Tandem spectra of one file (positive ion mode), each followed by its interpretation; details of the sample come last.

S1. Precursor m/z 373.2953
# top (>50%)
81.071 [C6H9+] / 83.086 [C6H11+] / 95.086 [C7H11+] / 97.102 [C7H13+] / 109.102 [C8H13+] / 121.102 [C9H13+] / 135.117 [C10H15+] / 245.227 [C18H29+ loss of C3H12O5] / 263.237 [C18H31O+ loss of C3H10O4]
# high (20-50%)
93.071 [C7H9+] / 107.086 [C8H11+] / 111.117 [C8H15+] / 119.086 [C9H11+] / 123.117 [C9H15+] / 133.102 [C10H13+] / 147.117 [C11H15+] / 149.133 [C11H17+] / 161.133 [C12H17+] / 163.148 [C12H19+] / 175.149 [C13H19+ loss of C8H22O5] / 217.195 / 235.206 / 281.248 [C18H33O2+ loss of C3H8O3] / 313.274 [C19H37O3+ loss of C2H4O2] / 355.263
# mid (5-20%)
105.070 [C8H9+] / 134.045 / 189.164 [C14H21+ loss of C7H20O5]
Annotation?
Tentatively the lipid MG 18:1;O (C21H40O5, [M+H]+). tR 585 s.

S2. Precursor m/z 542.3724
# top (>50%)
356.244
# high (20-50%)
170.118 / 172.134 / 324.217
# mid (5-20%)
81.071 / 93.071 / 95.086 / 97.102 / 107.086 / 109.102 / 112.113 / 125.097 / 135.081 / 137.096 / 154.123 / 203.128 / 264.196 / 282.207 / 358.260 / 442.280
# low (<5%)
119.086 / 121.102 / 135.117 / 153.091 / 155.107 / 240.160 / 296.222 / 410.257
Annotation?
Small ions: 137.096 C9H13O+, 135.081 C9H11O+, 125.097 C8H13O+, 112.113 C7H14N+, 109.102 C8H13+, 107.086 C8H11+, 97.102 C7H13+, 95.086 C7H11+, 93.071 C7H9+, 81.071 C6H9+. tR 585 s.

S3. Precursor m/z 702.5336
# top (>50%)
89.060 [C4H9O2+] / 133.086 [C6H13O3+]
# high (20-50%)
85.102 [C6H13+] / 177.113 [C8H17O4+]
# mid (5-20%)
81.071 [C6H9+] / 83.086 [C6H11+] / 87.045 [C4H7O2+] / 95.086 [C7H11+] / 97.102 [C7H13+] / 99.081 [C6H11O+] / 107.086 [C8H11+] / 109.102 [C8H13+] / 117.092 [C6H13O2+] / 121.102 [C9H13+] / 125.096 [C8H13O+] / 203.128 [C10H19O4+] / 221.138 [C10H21O5+] / 277.217 [C18H29O2+] / 291.196 [C18H27O3+] / 295.227 [C18H31O3+] / 323.222 [C19H31O4+]
# low (<5%)
93.071 [C7H9+] / 111.117 [C8H15+] / 147.117 [C11H15+] / 183.211 [C13H27+] / 193.122 [C12H17O2+] / 305.211 [C19H29O3+] / 307.227 [C19H31O3+]
Which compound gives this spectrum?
Ion C35H76NO12+, likely [M+NH4]+ of C35H72O12; structure open. tR 588 s.
Structure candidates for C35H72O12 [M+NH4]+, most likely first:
CCCCCCCCCCCCCOCCOCCOCCOCCOCCOCCOCCOCCOCCOCCOCCO, p=0.47
CC(C)CCCCCCCCCCOCCOCCOCCOCCOCCOCCOCCOCCOCCOCCOCCO, p=0.04
other, p=0.49

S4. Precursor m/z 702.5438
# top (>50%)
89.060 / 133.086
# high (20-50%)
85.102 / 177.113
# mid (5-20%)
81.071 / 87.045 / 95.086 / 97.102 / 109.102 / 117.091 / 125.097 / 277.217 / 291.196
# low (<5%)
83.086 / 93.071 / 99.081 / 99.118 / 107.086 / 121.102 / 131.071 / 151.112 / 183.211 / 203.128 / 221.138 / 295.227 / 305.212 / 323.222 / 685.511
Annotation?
Small ions: 133.086 C6H13O3+, 125.097 C8H13O+, 117.091 C6H13O2+, 109.102 C8H13+, 97.102 C7H13+, 95.086 C7H11+, 89.060 C4H9O2+, 87.045 C4H7O2+, 85.102 C6H13+, 81.071 C6H9+. tR 588 s.

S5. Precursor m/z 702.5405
# top (>50%)
89.060 [C4H9O2+] / 133.086 [C6H13O3+]
# high (20-50%)
85.102 [C6H13+] / 177.113 [C8H17O4+]
# mid (5-20%)
87.045 [C4H7O2+] / 97.102 [C7H13+] / 117.091 [C6H13O2+]
# low (<5%)
81.071 / 83.086 / 93.071 / 95.086 / 99.081 / 99.117 / 107.086 / 109.102 / 111.117 / 113.133 / 125.097 / 131.071 / 183.211 / 221.138 [C10H21O5+] / 271.264 [C17H35O2+] / 277.217 [C18H29O2+] / 291.196 [C18H27O3+] / 295.226 / 315.289 / 323.221 / 685.511 [C35H73O12+ loss of NH3]
Annotation?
Ion C35H76NO12+, likely [M+NH4]+ of C35H72O12; structure open. tR 590 s.
Structure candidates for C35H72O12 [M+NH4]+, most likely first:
CCCCCCCCCCCCCOCCOCCOCCOCCOCCOCCOCCOCCOCCOCCOCCO, p=0.47
CC(C)CCCCCCCCCCOCCOCCOCCOCCOCCOCCOCCOCCOCCOCCOCCO, p=0.04
other, p=0.49

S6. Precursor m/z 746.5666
# top (>50%)
89.060 [C4H9O2+] / 133.086 [C6H13O3+]
# high (20-50%)
85.102 [C6H13+] / 177.113 [C8H17O4+]
# mid (5-20%)
87.045 [C4H7O2+] / 117.092 [C6H13O2+]
# low (<5%)
83.086 / 95.086 / 97.102 / 99.117 / 111.117 / 113.133 [C8H17+] / 127.148 / 131.071 [C6H11O3+] / 161.118 / 175.097 / 183.211 [C13H27+] / 221.138 / 271.264 / 283.175 / 315.290 / 729.536 / 746.557 [precursor]
What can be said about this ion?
[M+NH4]+ of C37H76O13; a weak lead is CCCCCCCCCCCCCOCCOCCOCCOCCOCCOCCOCCOCCOCCOCCOCCOCCO or something close to it. tR 590 s.
Structure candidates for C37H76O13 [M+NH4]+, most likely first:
CCCCCCCCCCCCCOCCOCCOCCOCCOCCOCCOCCOCCOCCOCCOCCOCCO, p=0.37
CC(C)CCCCCCCCCCOCCOCCOCCOCCOCCOCCOCCOCCOCCOCCOCCOCCO, p=0.04
other, p=0.59

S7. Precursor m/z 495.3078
# top (>50%)
98.985 [H4O4P+] / 155.011 [C3H8O5P+]
# high (20-50%)
173.021 [C3H10O6P+]
# mid (5-20%)
75.045 [C3H7O2+] / 81.071 [C6H9+] / 95.086 [C7H11+] / 97.102 [C7H13+] / 109.102 [C8H13+] / 229.047 [C6H14O7P+]
# low (<5%)
83.086 [C6H11+] / 93.071 / 111.117 / 121.102 / 123.117 / 247.058
Best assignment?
Ion C24H48O8P+, likely [M+H]+ of C24H47O8P; structure open. Likely class: Glycerophospholipids. tR 591 s.

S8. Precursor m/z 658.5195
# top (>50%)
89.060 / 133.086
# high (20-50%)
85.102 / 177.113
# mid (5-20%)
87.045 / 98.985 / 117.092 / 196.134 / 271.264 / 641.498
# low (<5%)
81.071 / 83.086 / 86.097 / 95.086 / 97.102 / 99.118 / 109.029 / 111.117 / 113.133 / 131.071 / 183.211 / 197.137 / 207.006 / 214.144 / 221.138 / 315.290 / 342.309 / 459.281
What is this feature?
Small ions: 133.086 C6H13O3+, 117.092 C6H13O2+, 89.060 C4H9O2+, 87.045 C4H7O2+, 85.102 C6H13+. tR 592 s.

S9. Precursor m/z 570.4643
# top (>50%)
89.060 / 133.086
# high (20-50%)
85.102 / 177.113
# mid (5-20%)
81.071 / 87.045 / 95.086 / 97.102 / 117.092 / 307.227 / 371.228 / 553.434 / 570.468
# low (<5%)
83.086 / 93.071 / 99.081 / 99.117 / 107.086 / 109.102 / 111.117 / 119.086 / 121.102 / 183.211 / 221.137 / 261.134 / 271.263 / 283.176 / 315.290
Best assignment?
Small ions: 133.086 C6H13O3+, 117.092 C6H13O2+, 97.102 C7H13+, 95.086 C7H11+, 89.060 C4H9O2+, 87.045 C4H7O2+, 85.102 C6H13+, 81.071 C6H9+. tR 592 s.

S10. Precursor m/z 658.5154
# top (>50%)
89.060 [C4H9O2+] / 133.086 [C6H13O3+]
# high (20-50%)
85.102 [C6H13+] / 177.113 [C8H17O4+]
# mid (5-20%)
81.071 [C6H9+] / 87.045 [C4H7O2+] / 97.102 [C7H13+] / 98.985 / 109.029 [C6H5O2+] / 117.092 [C6H13O2+] / 641.487 [C33H69O11+ loss of NH3]
# low (<5%)
83.086 [C6H11+] / 95.086 [C7H11+] / 99.117 / 107.086 / 109.102 / 111.117 / 113.133 / 125.096 / 131.071 / 183.211 [C13H27+] / 207.005 / 221.138 / 271.264 [C17H35O2+] / 277.217 / 315.290 / 459.280 [C20H43O11+ loss of C13H29N] / 658.510 [precursor]
What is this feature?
[M+NH4]+ of C33H68O11; a weak lead is C13-Alcohol-10-ethoxylate, CCCCCCCCCCCCCOCCOCCOCCOCCOCCOCCOCCOCCOCCOCCO or something close to it. Likely class: Organooxygen compounds. tR 593 s.
Structure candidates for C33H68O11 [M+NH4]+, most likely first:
C13-Alcohol-10-ethoxylate, CCCCCCCCCCCCCOCCOCCOCCOCCOCCOCCOCCOCCOCCOCCO, p=0.41
CC(C)CCCCCCCCCCOCCOCCOCCOCCOCCOCCOCCOCCOCCOCCO, p=0.05
other, p=0.54

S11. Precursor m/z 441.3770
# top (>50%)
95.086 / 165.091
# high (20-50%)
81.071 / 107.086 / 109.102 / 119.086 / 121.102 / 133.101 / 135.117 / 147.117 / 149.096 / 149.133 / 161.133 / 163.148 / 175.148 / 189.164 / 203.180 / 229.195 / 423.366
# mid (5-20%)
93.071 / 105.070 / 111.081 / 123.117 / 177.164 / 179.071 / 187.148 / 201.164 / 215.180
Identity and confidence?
Ranked ion formulas (unconfirmed): C27H53O2S+ 0.72. Top candidate: [M+H]+ of C27H52O2S. Under C27H53O2S+: fragments: 423.366 C27H51OS+, 229.195 C17H25+, 215.180 C16H23+, 203.180 C15H23+, 201.164 C15H21+, 189.164 C14H21+, 187.148 C14H19+, 177.164 C13H21+, 175.148 C13H19+, 163.148 C12H19+, 161.133 C12H17+, 149.133 C11H17+, 149.096 C10H13O+, 147.117 C11H15+, 135.117 C10H15+, 133.101 C10H13+, 123.117 C9H15+, 121.102 C9H13+, 119.086 C9H11+, 111.081 C7H11O+, 109.102 C8H13+, 107.086 C8H11+, 105.070 C8H9+, 95.086 C7H11+, 93.071 C7H9+, 81.071 C6H9+. Neutral losses: H2O to 423.366. tR 593 s.

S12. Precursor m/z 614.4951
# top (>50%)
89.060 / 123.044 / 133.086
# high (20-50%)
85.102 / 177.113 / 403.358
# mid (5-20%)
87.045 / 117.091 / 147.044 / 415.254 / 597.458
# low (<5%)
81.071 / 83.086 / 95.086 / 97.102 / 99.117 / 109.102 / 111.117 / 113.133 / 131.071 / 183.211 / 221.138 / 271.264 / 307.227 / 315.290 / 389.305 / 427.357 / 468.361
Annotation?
Small ions: 133.086 C6H13O3+, 123.044 C7H7O2+, 117.091 C6H13O2+, 89.060 C4H9O2+, 87.045 C4H7O2+, 85.102 C6H13+. tR 593 s.

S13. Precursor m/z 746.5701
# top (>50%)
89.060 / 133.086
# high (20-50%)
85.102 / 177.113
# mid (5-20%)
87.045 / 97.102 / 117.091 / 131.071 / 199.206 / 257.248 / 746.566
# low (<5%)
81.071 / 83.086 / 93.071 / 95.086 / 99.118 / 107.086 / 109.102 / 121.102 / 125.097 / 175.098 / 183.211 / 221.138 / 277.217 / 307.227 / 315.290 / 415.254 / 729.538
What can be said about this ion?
Small ions: 133.086 C6H13O3+, 131.071 C6H11O3+, 117.091 C6H13O2+, 97.102 C7H13+, 89.060 C4H9O2+, 87.045 C4H7O2+, 85.102 C6H13+. tR 595 s.

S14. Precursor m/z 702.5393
# top (>50%)
89.060 [C4H9O2+] / 133.086 [C6H13O3+]
# high (20-50%)
85.102 [C6H13+]
# mid (5-20%)
87.045 [C4H7O2+] / 97.102 [C7H13+] / 99.117 [C7H15+] / 117.092 [C6H13O2+] / 126.055 / 138.055 / 177.113 [C8H17O4+] / 204.087 [C8H14NO5+] / 257.248 [C16H33O2+]
# low (<5%)
81.071 [C6H9+] / 83.086 / 93.071 / 95.086 / 109.102 / 125.096 [C8H13O+] / 131.071 / 183.211 / 199.206 / 221.139 / 271.264 / 277.217 [C18H29O2+] / 291.196 [C18H27O3+] / 307.227 / 315.290 / 371.228
Which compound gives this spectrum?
Ion C35H76NO12+, likely [M+NH4]+ of C35H72O12; structure open. tR 595 s.
Structure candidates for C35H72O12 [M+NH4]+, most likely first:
CCCCCCCCCCCCCOCCOCCOCCOCCOCCOCCOCCOCCOCCOCCOCCO, p=0.47
CC(C)CCCCCCCCCCOCCOCCOCCOCCOCCOCCOCCOCCOCCOCCOCCO, p=0.04
other, p=0.49

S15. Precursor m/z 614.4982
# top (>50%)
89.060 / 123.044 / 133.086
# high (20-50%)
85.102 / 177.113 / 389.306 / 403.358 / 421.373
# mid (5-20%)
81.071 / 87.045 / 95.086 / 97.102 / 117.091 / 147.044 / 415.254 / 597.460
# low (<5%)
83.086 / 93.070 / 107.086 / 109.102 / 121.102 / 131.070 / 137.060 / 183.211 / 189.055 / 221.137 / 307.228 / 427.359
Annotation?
Small ions: 133.086 C6H13O3+, 123.044 C7H7O2+, 117.091 C6H13O2+, 97.102 C7H13+, 95.086 C7H11+, 89.060 C4H9O2+, 87.045 C4H7O2+, 85.102 C6H13+, 81.071 C6H9+. tR 595 s.

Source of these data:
Source: Mus musculus
Instrument: Q Exactive
Study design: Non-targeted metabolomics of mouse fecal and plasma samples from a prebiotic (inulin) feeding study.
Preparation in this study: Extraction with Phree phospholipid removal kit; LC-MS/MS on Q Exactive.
Extract: Phree phospholipid removal kit
Material: feces
Treatment: inulin prebiotic
Project: Plasma and Fecal Samples
Keywords: metabolomics, plasma
